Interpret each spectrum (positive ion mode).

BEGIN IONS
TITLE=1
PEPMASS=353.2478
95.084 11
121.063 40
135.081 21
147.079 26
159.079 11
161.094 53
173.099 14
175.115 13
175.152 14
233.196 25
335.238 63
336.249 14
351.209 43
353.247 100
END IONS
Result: Mass differences fit H2O to 335.238. Ion formula probably C24H33O2+. A better scan would help confirm this. Much of the strong signal is not assigned to this ion. Elutes at 339 s.

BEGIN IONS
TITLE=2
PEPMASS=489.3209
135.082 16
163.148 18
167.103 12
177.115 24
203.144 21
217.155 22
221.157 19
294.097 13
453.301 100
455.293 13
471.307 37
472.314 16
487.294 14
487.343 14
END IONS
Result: Mass differences fit 2 H2O to 453.301. Assigned ions: 471.307 C29H43O5+, 453.301 C29H41O4+, 163.148 C12H19+. Ion formula probably C29H45O6+. Elutes at 252 s.

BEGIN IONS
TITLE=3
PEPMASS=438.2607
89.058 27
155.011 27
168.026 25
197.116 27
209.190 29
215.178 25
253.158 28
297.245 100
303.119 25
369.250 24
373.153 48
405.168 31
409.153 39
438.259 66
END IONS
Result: Ion formula probably C20H41NO7P+. A better scan would help confirm this. Elutes at 312 s.

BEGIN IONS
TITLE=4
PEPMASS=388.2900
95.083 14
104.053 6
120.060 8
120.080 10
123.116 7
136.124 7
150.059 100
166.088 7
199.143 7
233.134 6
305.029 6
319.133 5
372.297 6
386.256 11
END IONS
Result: Tentatively Met-C16:0, CCCCCCCCCCCCCCCC(=O)NC(CCSC)C(=O)O or a related isomer (C21H41NO3S, [M+H]+). Likely class: Carboxylic acids and derivatives. A better scan would help confirm this. (p = 0.65). Elutes at 435 s.
Candidates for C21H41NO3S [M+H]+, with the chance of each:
Met-C16:0, CCCCCCCCCCCCCCCC(=O)NC(CCSC)C(=O)O 36%
2-(octadecanoylamino)-3-sulfanylpropanoic acid, CCCCCCCCCCCCCCCCCC(=O)NC(CS)C(=O)O 5%
other 59%

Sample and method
Source: Homo sapiens
Instrument: maXis
Study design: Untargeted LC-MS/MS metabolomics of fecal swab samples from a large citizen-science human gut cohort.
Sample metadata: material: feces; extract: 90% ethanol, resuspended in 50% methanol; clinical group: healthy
Title: AmericanGut3K dataset
Tags: Fecal
